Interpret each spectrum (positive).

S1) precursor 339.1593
strong (>30%): 203.0337 [C11H7O4+]
medium (5-30%): 81.0698 [C6H9+] 95.0867 137.1315 [C10H17+] 147.0429 [C9H7O2+] 175.0383 [C10H7O3+] 204.0375
weak (<5%): 131.0485 157.0284 185.0214 201.0176 229.0502 243.0677
Call: Likely 8-geranyloxypsoralen, CC(C)=CCCC(C)=CCOc1c2occc2cc2ccc(=O)oc12 or a close isomer (C21H22O4, [M+H]+). Likely class: Coumarins and derivatives. Estimated probability 0.71. Eluted at 7.7 min.
Structure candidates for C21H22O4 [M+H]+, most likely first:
- 0.26 8-geranyloxypsoralen, CC(C)=CCCC(C)=CCOc1c2occc2cc2ccc(=O)oc12
- 0.08 CC1=C(COc2c3occc3cc3ccc(=O)oc23)CC(C)(C)CC1
- 0.66 other

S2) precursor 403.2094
strong (>30%): 137.0593 [C8H9O2+] 163.0751 [C10H11O2+] 403.2084 [precursor]
medium (5-30%): 131.0488 [C9H7O+] 133.0631 138.0623 159.0424 164.0782 177.0916 [C11H13O2+] 261.1865 283.1654 [C17H24NaO2+] 343.1883 [C19H28NaO4+ (loss of C2H4O2)]
weak (<5%): 122.0364 139.0660 145.0645 [C10H9O+] 151.0746 178.0975 344.1903
Call: Likely Diacetoxy-6-gingerdiol, CCCCCC(CC(CCc1ccc(O)c(OC)c1)OC(C)=O)OC(C)=O or a close isomer (C21H32O6, [M+Na]+). Likely class: Fatty Acyls. Estimated probability 0.76. Eluted at 7.0 min.
Structure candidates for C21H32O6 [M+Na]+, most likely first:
- 0.76 Diacetoxy-6-gingerdiol, CCCCCC(CC(CCc1ccc(O)c(OC)c1)OC(C)=O)OC(C)=O
- 0.24 other

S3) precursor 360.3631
strong (>30%): 119.0852 [C9H11+] 240.2685 [C16H34N+]
medium (5-30%): 117.0690 [C9H9+] 120.0886 241.2705 360.3629 [precursor]
weak (<5%): 91.0532 119.0585 242.2844
Call: Tentatively (4-ethylphenyl)methyl-dimethyl-tetradecylazanium, CCCCCCCCCCCCCC[N+](C)(C)Cc1ccc(CC)cc1 or a related isomer (C25H46N, [M]+). Likely class: Benzene and substituted derivatives. Estimated probability 0.61. Eluted at 8.0 min.
Structure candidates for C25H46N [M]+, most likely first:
- 0.61 (4-ethylphenyl)methyl-dimethyl-tetradecylazanium, CCCCCCCCCCCCCC[N+](C)(C)Cc1ccc(CC)cc1
- 0.39 other

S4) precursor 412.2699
strong (>30%): 151.0751 [C9H11O2+] 177.0909 [C11H13O2+]
medium (5-30%): 152.0786 178.0938 191.1066 [C12H15O2+] 275.2003 [C18H27O2+]
weak (<5%): 146.0719 205.1223 276.2040
Call: Likely CCCCCC(CC(CCc1ccc(OC)c(OC)c1)OC(C)=O)OC(C)=O or a close isomer (C22H34O6, [M+NH4]+). Likely class: Fatty Acyls. Estimated probability 0.76. Eluted at 7.5 min.
Structure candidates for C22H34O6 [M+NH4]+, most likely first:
- 0.76 CCCCCC(CC(CCc1ccc(OC)c(OC)c1)OC(C)=O)OC(C)=O
- 0.24 other

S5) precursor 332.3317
strong (>30%): 119.0851 [C9H11+]
medium (5-30%): 91.0536 [C7H7+] 117.0698 [C9H9+] 120.0876 212.2373 [C14H30N+] 332.3317 [precursor]
weak (<5%): 137.0588 145.0629 177.0911 213.2421 214.2523
Call: Tentatively dodecyl-[(4-ethylphenyl)methyl]-dimethylazanium, CCCCCCCCCCCC[N+](C)(C)Cc1ccc(CC)cc1 or a related isomer (C23H42N, [M]+). Estimated probability 0.59. Eluted at 7.4 min.
Structure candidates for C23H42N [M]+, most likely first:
- 0.59 dodecyl-[(4-ethylphenyl)methyl]-dimethylazanium, CCCCCCCCCCCC[N+](C)(C)Cc1ccc(CC)cc1
- 0.41 other

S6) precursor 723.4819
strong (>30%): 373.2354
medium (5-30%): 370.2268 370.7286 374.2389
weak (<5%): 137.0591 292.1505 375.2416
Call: Likely 10-Gingerol, CCCCCCCCCC(O)CC(=O)CCc1ccc(O)c(OC)c1 or a close isomer (C21H34O4, [2M+Na]+). Likely class: Phenols. This ion alone may not settle the call. Estimated probability 0.80. Eluted at 7.3 min.

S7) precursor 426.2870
strong (>30%): 137.0588 [C8H9O2+] 290.2487
medium (5-30%): 138.0633 163.0751 [C10H11O2+] 177.0911 [C11H13O2+] 218.1571 246.1853 [C16H24NO+] 291.2460 408.2954
Call: Tentatively CCCCCCCC(CC(CCc1ccc(O)c(OC)c1)OC(C)=O)OC(C)=O or a related isomer (C23H36O6, [M+NH4]+). Estimated probability 0.57. Eluted at 7.8 min.
Structure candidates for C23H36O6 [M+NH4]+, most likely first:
- 0.57 CCCCCCCC(CC(CCc1ccc(O)c(OC)c1)OC(C)=O)OC(C)=O
- 0.43 other

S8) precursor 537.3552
strong (>30%): 537.3564 [precursor]
medium (5-30%): 137.0594 [C8H9O2+] 159.0423 316.1666 [C19H24O4+•] 317.1704 [C17H26NaO4+] 396.2272 [C23H33NaO4+•] 437.2664 [C26H38NaO4+] 535.3428
weak (<5%): 314.1523 315.1555 [C17H24NaO4+] 318.1688 397.2363 [C25H33O4+] 438.2655 497.2899
Call: Ion formula probably C32H50NaO5+. Estimated probability 0.75. Eluted at 8.4 min.

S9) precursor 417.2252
strong (>30%): 151.0743 [C9H11O2+] 177.0913 [C11H13O2+] 417.2253 [precursor]
medium (5-30%): 152.0780 178.0958 191.1065 [C12H15O2+] 275.1990 [C18H27O2+] 297.1827 [C18H26NaO2+] 357.2031 [C20H30NaO4+ (loss of C2H4O2)] 358.2069
weak (<5%): 95.0856 137.0605 195.0150 276.2077
Call: Likely CCCCCC(CC(CCc1ccc(OC)c(OC)c1)OC(C)=O)OC(C)=O or a close isomer (C22H34O6, [M+Na]+). Likely class: Fatty Acyls. Estimated probability 0.73. Eluted at 7.5 min.
Structure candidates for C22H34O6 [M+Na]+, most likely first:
- 0.73 CCCCCC(CC(CCc1ccc(OC)c(OC)c1)OC(C)=O)OC(C)=O
- 0.27 other

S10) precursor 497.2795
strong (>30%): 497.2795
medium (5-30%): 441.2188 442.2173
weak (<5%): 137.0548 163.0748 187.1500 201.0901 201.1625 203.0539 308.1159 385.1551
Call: Composition C28H43NaO4P+; not identified further. This ion alone may not settle the call. Eluted at 8.3 min.

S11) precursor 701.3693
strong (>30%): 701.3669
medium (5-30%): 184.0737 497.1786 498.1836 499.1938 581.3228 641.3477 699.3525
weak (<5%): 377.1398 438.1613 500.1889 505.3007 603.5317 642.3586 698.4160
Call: Neutral losses: C2H4O2 to 641.3477. Candidate ion formulas, none certain: C41H48F3N4O3+, score 0.45. Eluted at 8.1 min.

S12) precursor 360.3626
strong (>30%): 119.0852 [C9H11+]
medium (5-30%): 117.0694 [C9H9+] 120.0880 240.2680 [C16H34N+] 360.3609 [precursor]
weak (<5%): 91.0535 [C7H7+] 131.0500 241.2707
Call: Tentatively (4-ethylphenyl)methyl-dimethyl-tetradecylazanium, CCCCCCCCCCCCCC[N+](C)(C)Cc1ccc(CC)cc1 or a related isomer (C25H46N, [M]+). Likely class: Benzene and substituted derivatives. Estimated probability 0.61. Eluted at 8.0 min.
Structure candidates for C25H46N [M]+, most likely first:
- 0.61 (4-ethylphenyl)methyl-dimethyl-tetradecylazanium, CCCCCCCCCCCCCC[N+](C)(C)Cc1ccc(CC)cc1
- 0.39 other

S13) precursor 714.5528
strong (>30%): 262.2530 [C18H32N+] 516.4773 [C34H62NO2+]
medium (5-30%): 250.2539 263.2556 272.2586 [C16H34NO2+] 280.2644 504.4803 517.4850 [C34H63NO2+•] 518.4890 534.4877 [C34H64NO3+] 535.4891 575.5063 696.5470 697.5458
weak (<5%): 264.2645 281.2672 519.4937 576.5029
Call: A weak lead: HexCer 34:2;O3, C40H75NO9, [M+H]+. This scan alone may not settle the call. Estimated probability 0.90. Eluted at 9.9 min.

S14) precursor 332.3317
strong (>30%): 119.0856 [C9H11+]
medium (5-30%): 117.0687 [C9H9+] 120.0887 137.0594 145.0641 162.0663 177.0911 212.2376 [C14H30N+] 332.3298 [precursor]
weak (<5%): 91.0537 115.0544 146.0717 149.0591 178.0932 213.2385
Call: Tentatively dodecyl-[(4-ethylphenyl)methyl]-dimethylazanium, CCCCCCCCCCCC[N+](C)(C)Cc1ccc(CC)cc1 or a related isomer (C23H42N, [M]+). Likely class: Benzene and substituted derivatives. This scan alone may not settle the call. Estimated probability 0.67. Eluted at 7.4 min.
Structure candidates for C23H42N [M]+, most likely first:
- 0.67 dodecyl-[(4-ethylphenyl)methyl]-dimethylazanium, CCCCCCCCCCCC[N+](C)(C)Cc1ccc(CC)cc1
- 0.33 other

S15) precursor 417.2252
strong (>30%): 151.0752 [C9H11O2+] 177.0907 [C11H13O2+] 417.2246 [precursor]
medium (5-30%): 152.0783 178.0941 191.1067 [C12H15O2+] 275.2006 [C18H27O2+] 297.1817 [C18H26NaO2+] 357.2032 [C20H30NaO4+ (loss of C2H4O2)] 358.2069
weak (<5%): 146.0719 153.0818 205.1229 276.2070 298.1865
Call: Likely CCCCCC(CC(CCc1ccc(OC)c(OC)c1)OC(C)=O)OC(C)=O or a close isomer (C22H34O6, [M+Na]+). Likely class: Fatty Acyls. Estimated probability 0.73. Eluted at 7.5 min.
Structure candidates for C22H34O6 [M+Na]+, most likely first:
- 0.73 CCCCCC(CC(CCc1ccc(OC)c(OC)c1)OC(C)=O)OC(C)=O
- 0.27 other

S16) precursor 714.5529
strong (>30%): 262.2528 [C18H32N+]
medium (5-30%): 250.2525 [C17H32N+] 263.2565 272.2595 280.2637 [C18H34NO+] 504.4772 [C33H62NO2+] 516.4779 [C34H62NO2+] 517.4802 518.4917 [C34H64NO2+] 534.4883 [C34H64NO3+] 535.4926 696.5427
weak (<5%): 233.2253 [C17H29+] 245.2271 251.2582 281.2662 519.4944 697.5467
Call: A weak lead: HexCer 34:2;O3, C40H75NO9, [M+H]+. Estimated probability 0.53. Eluted at 9.9 min.

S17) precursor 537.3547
strong (>30%): 537.3537 [precursor]
medium (5-30%): 137.0596 [C8H9O2+] 159.0420 [C8H8NaO2+] 316.1655 [C19H24O4+•] 317.1686 535.3349
weak (<5%): 151.0741 [C9H11O2+] 318.1731 435.2507 [C26H36NaO4+] 437.2684 497.2921
Call: Ion formula probably C32H50NaO5+. This ion alone may not settle the call. Estimated probability 0.56. Eluted at 8.4 min.

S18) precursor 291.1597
strong (>30%): 145.0277 [C9H5O2+] 177.0548 [C10H9O3+ feruloyl acylium]
medium (5-30%): 99.0803 [C6H11O+] 117.0331 [C8H5O+] 137.0595 [C8H9O2+] 141.0901 [C8H13O2+ (piece *C(=O)C=C(O)CCCCC)] 143.0494 [C10H7O+] 146.0318 149.0586 [C9H9O2+ (piece *C=Cc1ccc(O)c(OC)c1)] 157.0638 [C11H9O+] 175.0760 178.0570 203.0706 [C12H11O3+ (loss of C5H12O)] 241.1215 [C16H17O2+ (loss of CH6O2)] 273.1485 [C17H21O3+ (loss of H2O)] 291.1587 [precursor]
weak (<5%): 145.0672 171.0445
Call: [M+H]+ of C17H22O4, probably 1-Dehydro-[6]-gingerdione, CCCCCC(O)=CC(=O)C=Cc1ccc(O)c(OC)c1. Estimated probability 0.74. Eluted at 7.1 min.
Structure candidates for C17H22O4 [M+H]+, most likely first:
- 0.74 1-Dehydro-[6]-gingerdione, CCCCCC(O)=CC(=O)C=Cc1ccc(O)c(OC)c1
- 0.26 other

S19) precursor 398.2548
strong (>30%): 137.0592 [C8H9O2+] 163.0750 [C10H11O2+]
medium (5-30%): 131.0487 [C9H7O+] 138.0625 177.0907 [C11H13O2+] 261.1846 [C17H25O2+]
weak (<5%): 145.0645 [C10H9O+] 164.0786 191.1057 262.1891
Call: Tentatively Diacetoxy-6-gingerdiol, CCCCCC(CC(CCc1ccc(O)c(OC)c1)OC(C)=O)OC(C)=O or a related isomer (C21H32O6, [M+NH4]+). Likely class: Fatty Acyls. Estimated probability 0.65. Eluted at 7.1 min.
Structure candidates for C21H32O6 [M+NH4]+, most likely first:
- 0.65 Diacetoxy-6-gingerdiol, CCCCCC(CC(CCc1ccc(O)c(OC)c1)OC(C)=O)OC(C)=O
- 0.35 other

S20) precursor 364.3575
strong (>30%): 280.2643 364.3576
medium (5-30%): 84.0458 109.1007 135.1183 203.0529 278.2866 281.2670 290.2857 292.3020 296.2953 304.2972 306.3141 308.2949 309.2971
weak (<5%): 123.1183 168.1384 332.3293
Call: Neutral losses: CH4O to 332.3293, C4H8 to 308.2949, C5H8 to 296.2953. Fragments with one fitting formula: 168.1384 C10H18NO+, 109.1007 C8H13+. Eluted at 9.5 min.

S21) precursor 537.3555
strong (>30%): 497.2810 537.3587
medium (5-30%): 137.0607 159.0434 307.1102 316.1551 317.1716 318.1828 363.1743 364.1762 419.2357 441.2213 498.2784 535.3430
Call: Ion formula probably C32H50NaO5+. This scan alone may not settle the call. Much of the strong signal is not assigned to this ion. Eluted at 8.3 min.

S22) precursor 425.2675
strong (>30%): 135.1164 [C10H15+] 137.0594 [C8H9O2+] 257.1902 [C18H25O+]
medium (5-30%): 107.0841 121.0644 [C8H9O+] 136.1193 141.0909 [C8H13O2+] 147.0812 159.1190 167.1431 [C11H19O+] 177.1271 [C12H17O+] 181.1246 189.1255 195.1396 201.1302 207.1379 [C13H19O2+] 219.1357 275.1985
Call: Likely formula C27H36O4 ([M+H]+, ion C27H37O4+). Estimated probability 0.81. Eluted at 7.9 min.

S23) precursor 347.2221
strong (>30%): 137.0588 [C8H9O2+] 145.0281 [C9H5O2+] 177.0548 [C10H9O3+] 347.2215 [precursor]
medium (5-30%): 85.1005 [C6H13+ (piece *CCCCCC)] 95.0858 [C7H11+] 143.0474 155.1423 [C10H19O+ (piece *C(=O)CCCCCCCCC)] 178.0570 197.1539 [C12H21O2+ (piece *C(O)=CC(=O)CCCCCCCCC)] 203.0696 [C12H11O3+] 297.1831 [C20H25O2+ (loss of CH6O2)] 329.2119 [C21H29O3+ (loss of H2O)]
weak (<5%): 81.0705 145.0652 149.0577 157.0640 175.0755 [C11H11O2+]
Call: [M+H]+ of C21H30O4, probably CCCCCCCCCC(=O)C=C(O)C=Cc1ccc(O)c(OC)c1. Estimated probability 0.74. Eluted at 8.5 min.
Structure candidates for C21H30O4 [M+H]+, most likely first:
- 0.74 CCCCCCCCCC(=O)C=C(O)C=Cc1ccc(O)c(OC)c1
- 0.26 other

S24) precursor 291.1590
strong (>30%): 145.0281 [C9H5O2+] 177.0546 [C10H9O3+ feruloyl acylium]
medium (5-30%): 99.0805 [C6H11O+] 117.0327 [C8H5O+] 137.0592 [C8H9O2+] 141.0907 [C8H13O2+ (piece *C(=O)C=C(O)CCCCC)] 143.0485 [C10H7O+] 146.0318 149.0594 [C9H9O2+ (piece *C=Cc1ccc(O)c(OC)c1)] 151.0750 [C9H11O2+ (piece *C=Cc1ccc(O)c(OC)c1)] 157.0650 [C11H9O+] 171.0439 175.0754 [C11H11O2+] 178.0579 203.0699 [C12H11O3+ (loss of C5H12O)] 241.1217 [C16H17O2+ (loss of CH6O2)] 273.1483 [C17H21O3+ (loss of H2O)] 291.1590 [precursor]
Call: [M+H]+ of C17H22O4, probably 1-Dehydro-[6]-gingerdione, CCCCCC(O)=CC(=O)C=Cc1ccc(O)c(OC)c1. Estimated probability 0.74. Eluted at 7.2 min.
Structure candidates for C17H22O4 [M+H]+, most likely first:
- 0.74 1-Dehydro-[6]-gingerdione, CCCCCC(O)=CC(=O)C=Cc1ccc(O)c(OC)c1
- 0.26 other

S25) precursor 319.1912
strong (>30%): 137.0587 [C8H9O2+] 145.0279 [C9H5O2+] 177.0545 [C10H9O3+]
medium (5-30%): 117.0336 [C8H5O+] 127.1136 143.0486 [C10H7O+] 145.0643 [C10H9O+] 149.0588 [C9H9O2+] 169.1227 [C10H17O2+] 171.0434 [C11H7O2+] 175.0745 [C11H11O2+] 178.0549 203.0686 269.1517 [C18H21O2+ (loss of CH6O2)] 301.1786 [C19H25O3+ (loss of H2O)] 319.1883 [precursor]
weak (<5%): 109.0998 181.0681
Call: Tentatively CCCCCCCC(O)=CC(=O)C=Cc1ccc(O)c(OC)c1 or a related isomer (C19H26O4, [M+H]+). Estimated probability 0.51. Eluted at 7.9 min.
Structure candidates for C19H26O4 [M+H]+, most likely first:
- 0.35 CCCCCCCC(O)=CC(=O)C=Cc1ccc(O)c(OC)c1
- 0.65 other

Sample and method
Source given for the study: food metagenome
Instrument: maXis
Material: beverage
Method: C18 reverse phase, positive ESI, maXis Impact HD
Extract: ethanol-water
Dataset: GFOP - Food - Plate1-26;28
Repository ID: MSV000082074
